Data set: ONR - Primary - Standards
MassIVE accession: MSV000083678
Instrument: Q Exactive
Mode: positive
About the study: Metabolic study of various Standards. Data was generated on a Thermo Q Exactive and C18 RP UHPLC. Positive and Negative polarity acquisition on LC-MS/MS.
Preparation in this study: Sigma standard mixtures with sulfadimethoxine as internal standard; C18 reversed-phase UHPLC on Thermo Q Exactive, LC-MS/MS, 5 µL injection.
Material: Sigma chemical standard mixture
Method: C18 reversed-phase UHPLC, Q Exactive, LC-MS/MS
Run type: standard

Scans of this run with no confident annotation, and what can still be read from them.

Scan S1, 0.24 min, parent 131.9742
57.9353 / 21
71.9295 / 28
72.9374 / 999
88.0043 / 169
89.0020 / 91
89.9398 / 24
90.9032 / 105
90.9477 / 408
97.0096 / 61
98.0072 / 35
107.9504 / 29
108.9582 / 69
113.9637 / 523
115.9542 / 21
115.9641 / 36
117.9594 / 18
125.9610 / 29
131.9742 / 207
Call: Reads as iron adduct ion (FeC2H6NO2+). Confidence 0.97.

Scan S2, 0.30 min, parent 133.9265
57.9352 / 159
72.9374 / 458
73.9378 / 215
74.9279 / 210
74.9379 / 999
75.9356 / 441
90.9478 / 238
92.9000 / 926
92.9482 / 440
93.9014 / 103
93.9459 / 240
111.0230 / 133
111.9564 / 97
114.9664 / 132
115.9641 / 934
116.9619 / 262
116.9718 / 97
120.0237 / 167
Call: Reads as inorganic or metal-containing ion. Confidence 0.80.

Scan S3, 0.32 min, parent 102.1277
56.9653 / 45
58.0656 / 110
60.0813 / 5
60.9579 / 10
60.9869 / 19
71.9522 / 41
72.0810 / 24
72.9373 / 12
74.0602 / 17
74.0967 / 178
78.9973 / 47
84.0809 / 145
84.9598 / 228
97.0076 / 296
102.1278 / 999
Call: The ion is C6H16N+.

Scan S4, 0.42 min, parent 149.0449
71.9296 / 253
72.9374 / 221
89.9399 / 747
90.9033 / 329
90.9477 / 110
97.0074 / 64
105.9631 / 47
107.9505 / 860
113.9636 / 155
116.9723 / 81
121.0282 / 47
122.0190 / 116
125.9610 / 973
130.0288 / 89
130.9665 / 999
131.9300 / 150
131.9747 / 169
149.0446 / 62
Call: Tentative composition C6H5N4O+. May be an in-source fragment. Much of the strong signal is not assigned to this ion.

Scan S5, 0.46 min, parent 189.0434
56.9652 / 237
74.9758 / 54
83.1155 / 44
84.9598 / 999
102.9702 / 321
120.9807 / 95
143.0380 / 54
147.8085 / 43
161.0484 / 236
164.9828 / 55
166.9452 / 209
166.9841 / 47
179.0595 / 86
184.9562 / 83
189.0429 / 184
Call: Reads as calcium adduct ion (CaC6H13O4+). Confidence 0.85.

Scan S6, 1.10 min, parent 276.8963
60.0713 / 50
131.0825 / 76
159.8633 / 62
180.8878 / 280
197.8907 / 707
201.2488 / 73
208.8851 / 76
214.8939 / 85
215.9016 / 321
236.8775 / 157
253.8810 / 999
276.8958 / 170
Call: Reads as inorganic or metal-containing ion. Confidence 0.80.

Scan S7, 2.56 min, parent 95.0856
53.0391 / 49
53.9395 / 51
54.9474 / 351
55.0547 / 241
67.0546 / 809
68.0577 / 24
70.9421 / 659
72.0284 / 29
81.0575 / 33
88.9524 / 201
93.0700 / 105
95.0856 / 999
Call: The ion is C7H11+.

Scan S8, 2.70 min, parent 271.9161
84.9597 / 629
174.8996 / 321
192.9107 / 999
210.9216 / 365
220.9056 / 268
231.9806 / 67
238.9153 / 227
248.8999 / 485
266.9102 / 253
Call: Reads as inorganic or metal-containing ion. Confidence 0.80.

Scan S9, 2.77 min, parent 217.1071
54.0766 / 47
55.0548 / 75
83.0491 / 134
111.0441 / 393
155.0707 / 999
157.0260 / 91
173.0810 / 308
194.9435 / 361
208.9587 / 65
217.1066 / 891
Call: Ion C10H17O5+, likely [M+H]+ of C10H16O5; structure open. Confidence 0.79.
Annotated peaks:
- 55.0548: C4H7+
- 83.0491: C5H7O+
- 111.0441: C6H7O2+
- 155.0707: C8H11O3+ loss of C2H6O2
- 173.0810: C8H13O4+ loss of C2H4O
- 217.1066: C10H17O5+ precursor
Chance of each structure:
- 30% Lactone G (AA-DEG), O=C1CCCCC(=O)OCCOCCO1 as [M+H]+
- 17% bis(2-hydroxyethyl) hexanedioate, O=C(CCCCC(=O)OCCO)OCCO as [M+H-H2O]+
- 53% not listed

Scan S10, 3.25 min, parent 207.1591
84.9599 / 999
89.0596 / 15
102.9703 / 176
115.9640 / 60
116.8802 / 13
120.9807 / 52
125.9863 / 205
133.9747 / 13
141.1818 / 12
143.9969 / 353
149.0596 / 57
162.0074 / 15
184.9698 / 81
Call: Tentative composition C10H23O4+. The call may need more than this one scan. Much of the strong signal is not assigned to this ion.

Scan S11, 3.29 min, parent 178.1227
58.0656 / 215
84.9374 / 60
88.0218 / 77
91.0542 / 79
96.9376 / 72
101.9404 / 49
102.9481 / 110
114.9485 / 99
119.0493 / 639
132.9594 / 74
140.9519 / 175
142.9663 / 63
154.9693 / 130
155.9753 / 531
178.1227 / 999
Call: The ion is C11H16NO+.

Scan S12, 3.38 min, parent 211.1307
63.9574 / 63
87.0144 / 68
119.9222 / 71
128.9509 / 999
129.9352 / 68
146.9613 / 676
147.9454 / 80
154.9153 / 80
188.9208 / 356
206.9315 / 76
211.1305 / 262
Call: Reads as inorganic or metal-containing ion. A better scan would help confirm this. Confidence 0.78.

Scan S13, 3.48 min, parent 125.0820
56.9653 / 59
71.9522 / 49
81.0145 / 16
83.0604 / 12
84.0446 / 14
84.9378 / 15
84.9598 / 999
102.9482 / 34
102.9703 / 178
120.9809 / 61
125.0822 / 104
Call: Reads as inorganic or metal-containing ion. Confidence 0.80.

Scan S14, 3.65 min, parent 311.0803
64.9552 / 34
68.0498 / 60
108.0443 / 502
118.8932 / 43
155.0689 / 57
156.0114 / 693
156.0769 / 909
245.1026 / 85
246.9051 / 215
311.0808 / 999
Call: [M+H]+ of C12H14N4O4S, probably Sulfadimethoxine, COc1cc(NS(=O)(=O)c2ccc(N)cc2)nc(OC)n1. Class: Benzene and substituted derivatives. Confidence 0.76.
Annotated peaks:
- 68.0498: C4H6N+
- 108.0443: C6H6NO+
- 156.0114: C6H6NO2S+ (piece *S(=O)(=O)c1ccc(N)cc1)
- 156.0769: C6H10N3O2+ (piece *Nc1cc(OC)nc(OC)n1)
- 245.1026: C12H13N4O2+ loss of H2O2S
- 311.0808: C12H15N4O4S+ precursor
Chance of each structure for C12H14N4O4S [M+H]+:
- 76% Sulfadimethoxine, COc1cc(NS(=O)(=O)c2ccc(N)cc2)nc(OC)n1
- 9% sulphamoprine, COc1cc(OC)nc(NS(=O)(=O)c2ccc(N)cc2)n1
- 5% Sulfadoxine, COc1ncnc(NS(=O)(=O)c2ccc(N)cc2)c1OC
- 10% not listed

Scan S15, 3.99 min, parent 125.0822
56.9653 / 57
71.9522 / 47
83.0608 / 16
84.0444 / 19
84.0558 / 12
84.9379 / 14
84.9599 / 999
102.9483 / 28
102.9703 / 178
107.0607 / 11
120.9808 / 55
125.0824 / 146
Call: Reads as inorganic or metal-containing ion. Confidence 0.80.

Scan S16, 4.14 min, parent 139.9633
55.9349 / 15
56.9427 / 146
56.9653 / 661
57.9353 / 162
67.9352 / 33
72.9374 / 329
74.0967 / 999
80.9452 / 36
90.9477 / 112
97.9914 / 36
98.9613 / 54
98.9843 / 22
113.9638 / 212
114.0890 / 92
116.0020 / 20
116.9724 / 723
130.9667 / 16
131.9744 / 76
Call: Reads as inorganic or metal-containing ion. Confidence 0.80.

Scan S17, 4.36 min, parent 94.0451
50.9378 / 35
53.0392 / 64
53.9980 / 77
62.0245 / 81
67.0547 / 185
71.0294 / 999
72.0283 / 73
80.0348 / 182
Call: No annotation.

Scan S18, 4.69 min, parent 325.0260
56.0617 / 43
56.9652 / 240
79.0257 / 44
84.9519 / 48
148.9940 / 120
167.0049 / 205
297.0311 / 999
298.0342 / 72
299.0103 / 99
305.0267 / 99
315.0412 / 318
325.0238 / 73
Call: Reads as calcium adduct ion (CaC9H17O8S+). Confidence 0.63.

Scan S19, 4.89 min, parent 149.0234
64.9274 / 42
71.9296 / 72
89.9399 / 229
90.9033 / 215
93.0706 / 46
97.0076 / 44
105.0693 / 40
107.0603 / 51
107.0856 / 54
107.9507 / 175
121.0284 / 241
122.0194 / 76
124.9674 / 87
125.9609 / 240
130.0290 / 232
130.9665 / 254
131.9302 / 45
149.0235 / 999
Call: Reads as inorganic or metal-containing ion. Confidence 0.80.

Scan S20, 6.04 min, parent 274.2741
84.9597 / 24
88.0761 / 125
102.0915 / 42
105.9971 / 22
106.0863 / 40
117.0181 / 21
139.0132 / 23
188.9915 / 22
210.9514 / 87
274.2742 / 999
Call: Tentatively Lauryldiethanolamine, CCCCCCCCCCCCN(CCO)CCO or a related isomer (C16H35NO2, [M+H]+). Confidence 0.53.
Annotated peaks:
- 88.0761: C4H10NO+
- 102.0915: C5H12NO+
- 106.0863: C4H12NO2+
- 274.2742: C16H36NO2+ precursor
Chance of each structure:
- 30% Palmitic acid, CCCCCCCCCCCCCCCC(=O)O as [M+NH4]+
- 30% Lauryldiethanolamine, CCCCCCCCCCCCN(CCO)CCO as [M+H]+
- 40% not listed

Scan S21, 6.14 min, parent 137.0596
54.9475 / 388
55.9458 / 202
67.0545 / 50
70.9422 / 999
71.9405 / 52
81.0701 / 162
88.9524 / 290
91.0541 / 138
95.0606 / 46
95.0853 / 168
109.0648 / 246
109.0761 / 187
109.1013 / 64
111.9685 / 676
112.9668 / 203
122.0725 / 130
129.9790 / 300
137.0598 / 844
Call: Ion C8H9O2+, likely [M+H]+ of C8H8O2; structure open.

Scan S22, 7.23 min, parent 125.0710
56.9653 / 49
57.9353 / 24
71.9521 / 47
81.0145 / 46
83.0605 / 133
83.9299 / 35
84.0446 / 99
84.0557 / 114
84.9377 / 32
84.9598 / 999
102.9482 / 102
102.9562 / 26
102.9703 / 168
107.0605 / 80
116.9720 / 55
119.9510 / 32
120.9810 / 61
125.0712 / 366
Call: Ion C6H9N2O+, likely [M+H]+ of C6H8N2O; structure open.

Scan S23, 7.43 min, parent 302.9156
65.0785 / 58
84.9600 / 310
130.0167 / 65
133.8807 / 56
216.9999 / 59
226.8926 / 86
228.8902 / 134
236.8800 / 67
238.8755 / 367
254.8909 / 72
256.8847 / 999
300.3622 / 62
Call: Reads as inorganic or metal-containing ion. Confidence 0.80.

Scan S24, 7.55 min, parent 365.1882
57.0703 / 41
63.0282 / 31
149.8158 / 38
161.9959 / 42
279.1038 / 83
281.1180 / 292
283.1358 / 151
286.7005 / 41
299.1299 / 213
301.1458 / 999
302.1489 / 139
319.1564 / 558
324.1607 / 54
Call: Candidate ion formulas, none certain: C22H25N2O3+, score 0.10.

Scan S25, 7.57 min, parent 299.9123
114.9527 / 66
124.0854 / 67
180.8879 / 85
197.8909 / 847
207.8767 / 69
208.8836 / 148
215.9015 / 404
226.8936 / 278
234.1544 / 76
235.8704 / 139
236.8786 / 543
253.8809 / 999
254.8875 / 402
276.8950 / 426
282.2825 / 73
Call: Reads as inorganic or metal-containing ion. Confidence 0.80.
